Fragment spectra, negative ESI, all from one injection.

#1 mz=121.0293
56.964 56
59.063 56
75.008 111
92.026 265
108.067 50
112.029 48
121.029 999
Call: Composition C7H5O2-; not identified further. This scan alone may not settle the call. RT = 8.8 min CE 35.

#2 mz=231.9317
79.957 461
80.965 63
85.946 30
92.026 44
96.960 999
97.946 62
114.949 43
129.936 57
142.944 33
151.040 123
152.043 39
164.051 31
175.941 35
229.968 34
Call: Likely inorganic or metal-containing ion. The spectrum may be mixed. RT = 8.7 min CE 35.

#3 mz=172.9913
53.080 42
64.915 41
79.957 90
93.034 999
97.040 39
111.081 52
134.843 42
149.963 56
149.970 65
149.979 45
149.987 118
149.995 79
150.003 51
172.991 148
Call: Tentatively Phenylsulfate, O=S(=O)(O)Oc1ccccc1 (C6H6O4S, [M-H]-). RT = 8.7 min CE 35.
Peak assignments: 172.991 C6H5O4S- (precursor) | 93.034 C6H5O-
Chance of each structure for C6H6O4S [M-H]-: 0.66 Phenylsulfate, O=S(=O)(O)Oc1ccccc1 | 0.34 other

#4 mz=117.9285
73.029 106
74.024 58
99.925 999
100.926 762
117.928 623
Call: Likely inorganic or metal-containing ion. RT = 8.8 min CE 35.

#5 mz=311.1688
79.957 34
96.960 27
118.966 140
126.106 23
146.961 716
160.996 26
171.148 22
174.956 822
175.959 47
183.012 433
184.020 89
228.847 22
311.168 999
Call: Composition C17H27O3S-; not identified further. This scan alone may not settle the call. Much of the strong signal is not assigned to this ion. RT = 8.8 min CE 35.

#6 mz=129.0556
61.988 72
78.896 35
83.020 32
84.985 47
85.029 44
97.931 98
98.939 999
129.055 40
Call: Composition C6H9O3-; not identified further. This scan alone may not settle the call. Much of the strong signal is not assigned to this ion. RT = 8.8 min CE 35.

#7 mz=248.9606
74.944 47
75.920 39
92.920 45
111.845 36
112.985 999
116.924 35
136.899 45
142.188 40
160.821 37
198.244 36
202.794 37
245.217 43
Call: Likely inorganic or metal-containing ion. RT = 8.8 min CE 35.

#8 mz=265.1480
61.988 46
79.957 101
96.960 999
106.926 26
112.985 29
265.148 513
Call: [M-H]- of C12H26O4S; probably Dodecyl sulfate, CCCCCCCCCCCCOS(=O)(=O)O or a near isomer. RT = 8.7 min CE 35.
Peak assignments: 265.148 C12H25O4S- (precursor) | 96.960 HO4S-
Chance of each structure for C12H26O4S [M-H]-: 0.73 Dodecyl sulfate, CCCCCCCCCCCCOS(=O)(=O)O | 0.27 other

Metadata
Organism: Homo sapiens
Instrument: Thermo Fusion Tribrid Orbitrap
This injection: material: colon biopsy; clinical group: ulcerative colitis; treatment: before FMT-AID; factor: Pre-FMT; sample source: Biopsy; chromatography: Reversed phase; ACQUITY UPLC CSH C18 (100 x 1 mm, 1.7 um)
Project: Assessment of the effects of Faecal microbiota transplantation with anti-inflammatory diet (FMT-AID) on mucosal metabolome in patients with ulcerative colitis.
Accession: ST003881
